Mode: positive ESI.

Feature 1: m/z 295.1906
67.055 34 C5H7+
71.086 43 C5H11+
81.071 46 C6H9+
83.086 27 C6H11+
93.071 37 C7H9+
95.086 55 C7H11+
99.081 60 C6H11O+
107.086 47 C8H11+
109.102 57 C8H13+
121.102 57 C9H13+
123.081 78 C8H11O+
125.096 42 C8H13O+
133.102 27 C10H13+
135.117 48 C10H15+
151.112 51 C10H15O+
161.133 28 C12H17+
163.112 30 C11H15O+
277.217 100
Tentative composition C17H27O4+. tR 841 s.

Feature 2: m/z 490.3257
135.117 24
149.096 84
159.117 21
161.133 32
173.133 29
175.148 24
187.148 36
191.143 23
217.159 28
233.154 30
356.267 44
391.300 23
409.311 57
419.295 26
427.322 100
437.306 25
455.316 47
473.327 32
Fragments with one fitting formula: 173.133 C13H17+, 161.133 C12H17+, 159.117 C12H15+, 135.117 C10H15+. Tentative formulas, best first: C23H50NNaO6P+ (score 0.11, explains 94%). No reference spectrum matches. tR 846 s.

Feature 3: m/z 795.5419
95.086 6 C7H11+
135.117 7 C10H15+
145.101 5 C11H13+
147.117 5 C11H15+
157.101 10 C12H13+
159.117 9 C12H15+
173.133 4 C13H17+
193.123 4 C12H17O2+
195.138 6 C12H19O2+
211.149 5 C16H19+
317.227 9 C24H29+
325.253 5 C23H33O+
335.238 34 C24H31O+
343.264 12 C23H35O2+
353.248 100 C24H33O2+
355.263 6 C24H35O2+
371.259 51 C24H35O3+
389.269 18 C24H37O4+
Tentative composition C48H75O9+. Another ion of the same compound would help confirm this. tR 856 s.

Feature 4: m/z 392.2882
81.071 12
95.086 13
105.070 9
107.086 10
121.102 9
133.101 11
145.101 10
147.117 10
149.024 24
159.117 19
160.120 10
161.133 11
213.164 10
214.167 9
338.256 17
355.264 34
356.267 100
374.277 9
C24H39O4+; most likely C24H38O4 as [M+H]+. No structure assigned. Likely class: Steroids and steroid derivatives. The selected precursor is its M+1 isotope peak. tR 859 s.

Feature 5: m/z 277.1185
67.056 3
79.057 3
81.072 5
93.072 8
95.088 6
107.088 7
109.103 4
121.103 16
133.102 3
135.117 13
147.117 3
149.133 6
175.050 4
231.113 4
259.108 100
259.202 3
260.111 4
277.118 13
Losses from the precursor: H2O to 259.108. Tentative formulas, best first: C14H17N2O4+ (score 0.94, explains 49%). The first would be C14H16N2O4 as [M+H]+. Under C14H17N2O4+: assigned ions: 259.108 C14H15N2O3+, 231.113 C13H15N2O2+, 149.133 C11H17+, 135.117 C10H15+. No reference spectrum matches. tR 860 s.

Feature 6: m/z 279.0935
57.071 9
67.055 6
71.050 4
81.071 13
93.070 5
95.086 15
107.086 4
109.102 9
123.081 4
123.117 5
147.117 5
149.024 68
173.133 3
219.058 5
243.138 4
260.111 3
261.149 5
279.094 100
Tentative composition C18H16OP+. tR 861 s.

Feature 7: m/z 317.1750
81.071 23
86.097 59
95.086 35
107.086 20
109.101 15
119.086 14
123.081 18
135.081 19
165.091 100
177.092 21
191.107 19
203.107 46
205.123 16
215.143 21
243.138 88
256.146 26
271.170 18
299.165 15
Losses from the precursor: H2O to 299.165, CH2O2 to 271.170. Fragments with one fitting formula: 119.086 C9H11+, 109.101 C8H13+, 107.086 C8H11+, 95.086 C7H11+, 86.097 C5H12N+, 81.071 C6H9+. Possible markers: 86.097 (leucine or isoleucine immonium). No confident formula. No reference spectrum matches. tR 862 s.

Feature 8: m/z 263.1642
81.071 31 C6H9+
95.086 49 C7H11+
107.086 27 C8H11+
109.102 29 C8H13+
119.086 27 C9H11+
121.102 46 C9H13+
123.081 62 C8H11O+
133.102 24 C10H13+
137.097 28 C9H13O+
149.097 58 C10H13O+
161.133 28 C12H17+
185.133 55 C14H17+
199.149 27 C15H19+
203.144 66 C14H19O+
217.160 34 C15H21O+
227.144 34 C16H19O+
245.154 64 C16H21O2+
263.164 100 C16H23O3+ precursor
Composition C16H23O3+; not identified further. A better scan would help confirm this. tR 866 s.

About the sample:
Organism or sample type: Mus musculus
Acquired on: Q-Exactive
Study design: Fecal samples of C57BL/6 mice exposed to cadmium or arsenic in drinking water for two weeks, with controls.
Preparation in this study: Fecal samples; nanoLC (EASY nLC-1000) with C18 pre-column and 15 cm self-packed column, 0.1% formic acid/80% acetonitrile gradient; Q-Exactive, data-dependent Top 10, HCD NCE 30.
Sample: medium: drinking water; time: 2 weeks exposure; strain: C57BL/6; method: nanoLC Q-Exactive positive DDA; material: feces
Title: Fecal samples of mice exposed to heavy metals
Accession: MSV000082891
